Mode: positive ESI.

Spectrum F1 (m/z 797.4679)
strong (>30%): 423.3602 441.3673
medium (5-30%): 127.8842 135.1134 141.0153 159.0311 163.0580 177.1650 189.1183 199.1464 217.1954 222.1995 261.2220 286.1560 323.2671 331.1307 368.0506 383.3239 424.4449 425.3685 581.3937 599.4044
Composition C42H69O14+; not identified further. This scan alone may not settle the call. Eluted at 339 s.

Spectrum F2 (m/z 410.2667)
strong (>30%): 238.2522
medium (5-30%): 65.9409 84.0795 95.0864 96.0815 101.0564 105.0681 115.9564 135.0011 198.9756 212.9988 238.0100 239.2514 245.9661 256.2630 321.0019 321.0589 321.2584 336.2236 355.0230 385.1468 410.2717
Ion formula probably C19H41NO6P+. Eluted at 380 s.
Assigned peaks: 256.2630 = C16H34NO+ (C3H7O5P lost) | 238.2522 = C16H32N+ (C3H9O6P lost) | 96.0815 = C6H10N+ | 95.0864 = C7H11+

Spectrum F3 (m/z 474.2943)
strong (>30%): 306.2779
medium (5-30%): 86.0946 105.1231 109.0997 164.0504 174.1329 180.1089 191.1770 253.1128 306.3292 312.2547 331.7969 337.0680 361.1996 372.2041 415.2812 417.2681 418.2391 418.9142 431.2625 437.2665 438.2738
A weak lead: LPC O-14:1, C22H46NO6P, [M+Na]+. This scan alone may not settle the call. Eluted at 383 s.
Assigned peaks: 312.2547 = C18H34NO3+ (C4H12NaO3P lost)

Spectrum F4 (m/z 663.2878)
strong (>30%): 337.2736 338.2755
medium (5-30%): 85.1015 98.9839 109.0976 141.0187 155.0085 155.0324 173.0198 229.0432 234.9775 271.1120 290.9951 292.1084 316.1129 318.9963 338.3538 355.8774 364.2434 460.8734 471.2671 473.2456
By mass alone: 141.0187 C6H5O4+, 85.1015 C6H13+. Eluted at 387 s.

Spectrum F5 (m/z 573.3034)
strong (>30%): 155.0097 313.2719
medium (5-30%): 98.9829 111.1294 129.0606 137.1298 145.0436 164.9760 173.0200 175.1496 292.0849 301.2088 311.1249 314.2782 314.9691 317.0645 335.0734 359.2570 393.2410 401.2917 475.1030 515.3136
A weak lead: LPI 16:0, C25H49O12P, [M+H]+. This scan alone may not settle the call. Eluted at 400 s.
Assigned peaks: 401.2917 = C22H41O6+ (C3H9O6P lost) | 393.2410 = C19H38O6P+ (C6H12O6 lost) | 359.2570 = C23H35O3+ | 335.0734 = C9H20O11P+ | 317.0645 = C9H18O10P+ | 313.2719 = C19H37O3+ | 311.1249 = C12H24O7P+ | 292.0849 = C15H17O4P+• | 173.0200 = C3H10O6P+ | 155.0097 = C3H8O5P+

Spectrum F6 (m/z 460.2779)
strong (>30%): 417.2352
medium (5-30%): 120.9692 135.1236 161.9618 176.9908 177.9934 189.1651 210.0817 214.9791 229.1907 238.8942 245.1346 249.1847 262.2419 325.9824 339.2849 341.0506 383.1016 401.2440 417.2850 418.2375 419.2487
Probably LPE O-16:1, C21H44NO6P, as [M+Na]+. Eluted at 415 s.
Assigned peaks: 417.2352 = C19H39NaO6P+ (C2H5N lost) | 339.2849 = C19H40NaO3+ (C2H4NO3P lost) | 249.1847 = C16H25O2+ | 120.9692 = C2H2O4P+

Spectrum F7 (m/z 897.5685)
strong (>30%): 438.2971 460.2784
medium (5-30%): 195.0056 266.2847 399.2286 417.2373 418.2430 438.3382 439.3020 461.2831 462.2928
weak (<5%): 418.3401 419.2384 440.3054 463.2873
A weak lead: LPE O-16:1, C21H44NO6P, [2M+Na]+. Another ion of the same compound would help confirm this. Eluted at 417 s.
Assigned peaks: 266.2847 = C18H36N+

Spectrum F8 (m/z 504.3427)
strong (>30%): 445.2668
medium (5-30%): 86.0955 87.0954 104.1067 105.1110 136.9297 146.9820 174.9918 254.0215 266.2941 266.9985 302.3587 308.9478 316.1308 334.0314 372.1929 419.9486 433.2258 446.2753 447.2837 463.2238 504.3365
A weak lead: LPC O-16:0, C24H52NO6P, [M+Na]+. Eluted at 417 s.
Assigned peaks: 504.3365 = C24H52NNaO6P+ (precursor) | 447.2837 = C21H45NaO6P+ (C3H7N lost) | 445.2668 = C21H43NaO6P+ (C3H9N lost) | 146.9820 = C2H5NaO4P+ | 104.1067 = C5H14NO+ | 86.0955 = C5H12N+

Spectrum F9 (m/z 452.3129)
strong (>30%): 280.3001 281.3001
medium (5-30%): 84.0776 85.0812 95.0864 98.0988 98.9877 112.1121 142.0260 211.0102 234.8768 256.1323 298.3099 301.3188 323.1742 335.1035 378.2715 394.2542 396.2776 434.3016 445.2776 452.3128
Probably LPE O-17:1, C22H46NO6P, as [M+H]+. Eluted at 437 s.
Assigned peaks: 452.3128 = C22H47NO6P+ (precursor) | 434.3016 = C22H45NO5P+ (H2O lost) | 298.3099 = C19H40NO+ (C3H7O5P lost) | 280.3001 = C19H38N+ (C3H9O6P lost) | 256.1323 = C9H23NO5P+ (C13H24O lost) | 142.0260 = C2H9NO4P+ | 112.1121 = C7H14N+ | 95.0864 = C7H11+

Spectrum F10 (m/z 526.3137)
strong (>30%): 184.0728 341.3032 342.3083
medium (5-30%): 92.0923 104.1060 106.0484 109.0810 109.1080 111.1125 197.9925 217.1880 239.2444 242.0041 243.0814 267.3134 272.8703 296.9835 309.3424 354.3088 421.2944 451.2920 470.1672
Probably LPS 18:0, C24H48NO9P, as [M+H]+. Eluted at 440 s.
Assigned peaks: 341.3032 = C21H41O3+ (C3H8NO6P lost) | 184.0728 = C5H15NO4P+ | 104.1060 = C5H14NO+

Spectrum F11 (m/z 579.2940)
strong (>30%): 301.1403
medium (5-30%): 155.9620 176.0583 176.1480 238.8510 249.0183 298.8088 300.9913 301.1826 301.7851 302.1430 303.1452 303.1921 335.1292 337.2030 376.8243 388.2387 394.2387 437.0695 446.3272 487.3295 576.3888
Ion formula probably C32H44NaO8+. This scan alone may not settle the call. Eluted at 449 s.
Assigned peaks: 337.2030 = C19H29O5+ | 335.1292 = C21H19O4+ | 303.1921 = C17H28NaO3+ | 303.1452 = C14H23O7+ | 301.1403 = C16H22NaO4+

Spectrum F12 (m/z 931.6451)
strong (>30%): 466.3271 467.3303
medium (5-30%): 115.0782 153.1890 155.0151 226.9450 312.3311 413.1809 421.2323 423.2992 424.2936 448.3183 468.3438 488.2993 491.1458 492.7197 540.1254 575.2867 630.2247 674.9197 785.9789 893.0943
Ion formula probably C46H97N2O12P2+. This scan alone may not settle the call. Eluted at 457 s.
Assigned peaks: 575.2867 = C23H49N2O10P2+ | 468.3438 = C23H51NO6P+ | 466.3271 = C23H49NO6P+ | 226.9450 = C3H2NO9P+•

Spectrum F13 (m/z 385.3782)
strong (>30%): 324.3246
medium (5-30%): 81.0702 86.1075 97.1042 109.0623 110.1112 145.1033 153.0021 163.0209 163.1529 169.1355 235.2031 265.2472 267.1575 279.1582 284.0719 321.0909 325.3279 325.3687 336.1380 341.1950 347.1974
Ion formula probably C23H49N2O2+. This scan alone may not settle the call. Eluted at 463 s.
Possible structures for C23H48N2O2 [M+H]+ (probability): N,N-dimethyl-3-(octadecanoylamino)propan-1-amine oxide, CCCCCCCCCCCCCCCCCC(=O)NCCC[N+](C)(C)[O-] (0.13) | none of these (0.87)
Assigned peaks: 324.3246 = C21H42NO+ (C2H7NO lost) | 81.0702 = C6H9+

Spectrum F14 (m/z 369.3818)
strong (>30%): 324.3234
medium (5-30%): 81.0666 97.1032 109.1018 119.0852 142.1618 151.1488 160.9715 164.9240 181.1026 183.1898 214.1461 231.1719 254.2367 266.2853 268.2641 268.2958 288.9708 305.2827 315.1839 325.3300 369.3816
Ion formula probably C23H49N2O+. This scan alone may not settle the call. Eluted at 473 s.

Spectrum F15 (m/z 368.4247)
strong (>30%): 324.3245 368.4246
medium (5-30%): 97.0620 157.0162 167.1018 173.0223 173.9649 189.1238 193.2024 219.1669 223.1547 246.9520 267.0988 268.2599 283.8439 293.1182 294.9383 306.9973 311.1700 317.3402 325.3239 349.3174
Ion formula probably C25H54N+. Eluted at 533 s.

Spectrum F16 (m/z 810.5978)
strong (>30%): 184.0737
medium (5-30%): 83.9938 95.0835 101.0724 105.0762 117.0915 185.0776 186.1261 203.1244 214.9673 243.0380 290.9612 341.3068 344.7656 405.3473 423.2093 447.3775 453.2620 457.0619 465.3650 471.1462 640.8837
Ion C46H85NO8P+, likely [M+H]+ of C46H84NO8P; structure open. Class: Glycerophospholipids. Eluted at 571 s.
Assigned peaks: 453.2620 = C21H42O8P+ | 405.3473 = C23H50O3P+ | 341.3068 = C21H41O3+ | 184.0737 = C5H15NO4P+ | 117.0915 = C6H13O2+

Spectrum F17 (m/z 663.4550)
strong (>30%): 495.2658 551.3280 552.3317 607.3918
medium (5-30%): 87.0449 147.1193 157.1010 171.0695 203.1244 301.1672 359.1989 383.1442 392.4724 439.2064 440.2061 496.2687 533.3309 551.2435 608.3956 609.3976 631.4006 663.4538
Likely Tris(2,4-di-tert-butylphenyl)phosphate, CC(C)(C)c1ccc(OP(=O)(Oc2ccc(C(C)(C)C)cc2C(C)(C)C)Oc2ccc(C(C)(C)C)cc2C(C)(C)C)c(C(C)(C)C)c1 (C42H63O4P, [M+H]+). Class: Organic phosphoric acids and derivatives. Eluted at 588 s.
Possible structures for C42H63O4P [M+H]+ (probability): Tris(2,4-di-tert-butylphenyl)phosphate, CC(C)(C)c1ccc(OP(=O)(Oc2ccc(C(C)(C)C)cc2C(C)(C)C)Oc2ccc(C(C)(C)C)cc2C(C)(C)C)c(C(C)(C)C)c1 (0.79) | none of these (0.21)
Assigned peaks: 663.4538 = C42H64O4P+ (precursor) | 607.3918 = C38H56O4P+ (C4H8 lost) | 551.3280 = C34H48O4P+ (C8H16 lost) | 495.2658 = C30H40O4P+ (C12H24 lost) | 157.1010 = C12H13+

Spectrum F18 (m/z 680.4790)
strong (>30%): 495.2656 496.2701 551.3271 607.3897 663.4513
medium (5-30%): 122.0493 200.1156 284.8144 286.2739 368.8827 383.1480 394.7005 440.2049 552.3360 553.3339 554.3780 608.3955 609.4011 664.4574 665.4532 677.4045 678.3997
Likely Tris(2,4-di-tert-butylphenyl)phosphate, CC(C)(C)c1ccc(OP(=O)(Oc2ccc(C(C)(C)C)cc2C(C)(C)C)Oc2ccc(C(C)(C)C)cc2C(C)(C)C)c(C(C)(C)C)c1 (C42H63O4P, [M+NH4]+). Class: Organic phosphoric acids and derivatives. Eluted at 592 s.
Possible structures for C42H63O4P [M+NH4]+ (probability): Tris(2,4-di-tert-butylphenyl)phosphate, CC(C)(C)c1ccc(OP(=O)(Oc2ccc(C(C)(C)C)cc2C(C)(C)C)Oc2ccc(C(C)(C)C)cc2C(C)(C)C)c(C(C)(C)C)c1 (0.78) | none of these (0.22)
Assigned peaks: 664.4574 = C42H65O4P+• | 663.4513 = C42H64O4P+ (NH3 lost) | 607.3897 = C38H56O4P+ (C4H11N lost) | 554.3780 = C34H53NO3P+ (C8H14O lost) | 552.3360 = C34H49O4P+• | 551.3271 = C34H48O4P+ (C8H19N lost) | 495.2656 = C30H40O4P+ (C12H27N lost)

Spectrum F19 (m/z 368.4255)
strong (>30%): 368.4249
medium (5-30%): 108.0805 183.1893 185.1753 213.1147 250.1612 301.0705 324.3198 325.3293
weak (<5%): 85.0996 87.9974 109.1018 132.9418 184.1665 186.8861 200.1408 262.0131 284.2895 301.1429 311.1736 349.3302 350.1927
Ion formula probably C25H54N+. This scan alone may not settle the call. Eluted at 630 s.

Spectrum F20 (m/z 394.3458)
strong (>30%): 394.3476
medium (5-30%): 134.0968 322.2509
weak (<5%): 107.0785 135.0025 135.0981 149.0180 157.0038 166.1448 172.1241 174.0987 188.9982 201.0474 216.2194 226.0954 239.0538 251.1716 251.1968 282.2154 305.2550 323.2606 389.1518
[M+H]+ of C28H43N; a weak lead is DODPA, CC(C)(C)CC(C)(C)c1ccc(Nc2ccc(C(C)(C)CC(C)(C)C)cc2)cc1 or something close to it. Eluted at 639 s.

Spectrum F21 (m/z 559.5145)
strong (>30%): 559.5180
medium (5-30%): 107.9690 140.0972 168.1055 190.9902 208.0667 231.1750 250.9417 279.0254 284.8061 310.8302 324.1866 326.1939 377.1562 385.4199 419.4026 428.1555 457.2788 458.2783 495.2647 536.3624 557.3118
Ion formula probably C34H68N2NaO2+. Another ion of the same compound would help confirm this. Much of the strong signal is not assigned to this ion. Eluted at 641 s.

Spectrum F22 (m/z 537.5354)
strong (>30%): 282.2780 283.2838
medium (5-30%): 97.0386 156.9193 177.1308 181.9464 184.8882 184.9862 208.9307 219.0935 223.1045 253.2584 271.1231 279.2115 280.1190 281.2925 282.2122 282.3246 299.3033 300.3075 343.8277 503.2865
Ion formula probably C34H69N2O2+. Eluted at 642 s.

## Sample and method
Species: Mus musculus
Acquired on: maXis
Genotype: specific pathogen free
Sex: female
Health: healthy
Method: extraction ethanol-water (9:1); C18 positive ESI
Extract: ethanol-water (9:1)
Data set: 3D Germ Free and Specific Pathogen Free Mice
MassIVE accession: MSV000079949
